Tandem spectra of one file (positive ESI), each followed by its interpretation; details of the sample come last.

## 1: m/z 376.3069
over 70%: [358.294 [C20H40NO4+]]
30 to 70%: [214.253 [C14H32N+]]
10 to 30%: [226.252 [C15H32N+]]
up to 10%: [57.069 [C4H9+]; 69.068 [C5H9+]; 71.084 [C5H11+]; 80.052; 87.045 [C4H7O2+]; 97.064 [C6H9O+]; 99.042 [C5H7O2+]; 109.101 [C8H13+]; 125.096 [C8H13O+]; 145.050; 145.063 [C10H9O+]; 146.978; 153.125 [C10H17O+]; 167.105 [C10H15O2+]; 181.023; 225.089; 225.953; 239.199; 243.137; 273.169; 312.876; 330.259 [C18H36NO4+]; 331.715; 340.285 [C20H38NO3+]; 341.228]
Annotation: Ion formula probably C20H42NO5+. Confidence 0.78. Elutes at 900 s.

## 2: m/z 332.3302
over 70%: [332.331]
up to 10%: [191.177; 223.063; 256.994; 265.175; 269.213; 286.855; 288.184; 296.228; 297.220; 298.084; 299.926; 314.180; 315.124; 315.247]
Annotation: Ion formula probably C23H42N+. A better scan would help confirm this. Elutes at 897 s.

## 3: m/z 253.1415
over 70%: [165.053 [C9H9O3+]; 221.117 [C13H17O3+]]
30 to 70%: [57.069 [C4H9+]; 137.059 [C8H9O2+]]
10 to 30%: [123.044 [C7H7O2+]; 130.946; 160.003; 203.178]
up to 10%: [54.984; 57.034 [C3H5O+]; 69.066; 81.072; 84.956; 95.084 [C7H11+]; 109.099 [C8H13+]; 131.081; 135.115 [C10H15+]; 165.019; 165.129; 188.907; 193.016; 202.951; 208.951; 211.897; 217.082; 217.193; 227.135; 235.205]
Annotation: C14H21O4+; most likely C14H20O4 as [M+H]+. No structure assigned. A better scan would help confirm this. Confidence 0.86. Elutes at 903 s.

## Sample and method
Organism or sample type: Mus musculus
Acquired on: 6545 Q-TOF LC/MS
Extract: chloroform-methanol-water (1:3:1)
Latitude and longitude as deposited: 40.00 N, 83.02 W
Material: bronchoalveolar lavage fluid
Health: ARDS model
Treatment: LPS ARDS plus IL10 engineered EVs
Dataset: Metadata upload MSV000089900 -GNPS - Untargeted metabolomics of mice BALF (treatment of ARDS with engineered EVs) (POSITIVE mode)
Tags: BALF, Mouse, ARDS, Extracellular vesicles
